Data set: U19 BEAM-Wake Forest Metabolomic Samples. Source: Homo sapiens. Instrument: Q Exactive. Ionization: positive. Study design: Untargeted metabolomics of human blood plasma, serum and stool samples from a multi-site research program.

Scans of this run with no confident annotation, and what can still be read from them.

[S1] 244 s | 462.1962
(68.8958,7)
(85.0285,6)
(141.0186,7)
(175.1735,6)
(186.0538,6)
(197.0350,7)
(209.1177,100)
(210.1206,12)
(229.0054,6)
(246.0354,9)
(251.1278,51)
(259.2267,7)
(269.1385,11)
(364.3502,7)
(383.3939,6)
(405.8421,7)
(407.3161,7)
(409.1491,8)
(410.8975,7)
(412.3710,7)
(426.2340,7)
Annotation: By mass alone: 141.0186 C6H5O4+, 85.0285 C4H5O2+.

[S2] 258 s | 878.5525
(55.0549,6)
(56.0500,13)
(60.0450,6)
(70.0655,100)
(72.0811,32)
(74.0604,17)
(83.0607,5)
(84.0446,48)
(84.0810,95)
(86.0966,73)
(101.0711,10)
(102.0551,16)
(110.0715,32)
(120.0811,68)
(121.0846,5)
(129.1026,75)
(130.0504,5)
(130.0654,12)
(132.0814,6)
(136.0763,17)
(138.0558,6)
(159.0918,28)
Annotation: By mass alone: 159.0918 C10H11N2+, 136.0763 C8H10NO+, 132.0814 C9H10N+, 130.0654 C9H8N+, 129.1026 C6H13N2O+, 120.0811 C8H10N+, 110.0715 C5H8N3+, 102.0551 C4H8NO2+, 101.0711 C4H9N2O+, 86.0966 C5H12N+, 84.0810 C5H10N+, 84.0446 C4H6NO+, 74.0604 C3H8NO+, 72.0811 C4H10N+, 70.0655 C4H8N+, 60.0450 C2H6NO+, 56.0500 C3H6N+. Commonly read as 159.0918 (tryptophan immonium), 136.0763 (tyrosine immonium), 120.0811 (phenylalanine immonium), though other structures fit.

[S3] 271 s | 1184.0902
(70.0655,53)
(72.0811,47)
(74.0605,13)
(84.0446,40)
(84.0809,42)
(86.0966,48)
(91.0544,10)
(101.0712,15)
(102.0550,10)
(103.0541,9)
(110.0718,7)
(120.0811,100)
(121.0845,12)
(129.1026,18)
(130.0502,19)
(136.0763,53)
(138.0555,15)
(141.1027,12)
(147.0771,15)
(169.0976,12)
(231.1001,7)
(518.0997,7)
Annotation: By mass alone: 169.0976 C8H13N2O2+, 147.0771 C5H11N2O3+, 141.1027 C7H13N2O+, 138.0555 C7H8NO2+, 136.0763 C8H10NO+, 130.0502 C5H8NO3+, 129.1026 C6H13N2O+, 120.0811 C8H10N+, 110.0718 C5H8N3+, 103.0541 C8H7+, 102.0550 C4H8NO2+, 101.0712 C4H9N2O+, 91.0544 C7H7+, 86.0966 C5H12N+, 84.0809 C5H10N+, 84.0446 C4H6NO+, 74.0605 C3H8NO+, 72.0811 C4H10N+, 70.0655 C4H8N+. Commonly read as 136.0763 (tyrosine immonium), 120.0811 (phenylalanine immonium), 86.0966 (leucine or isoleucine immonium), though other structures fit.
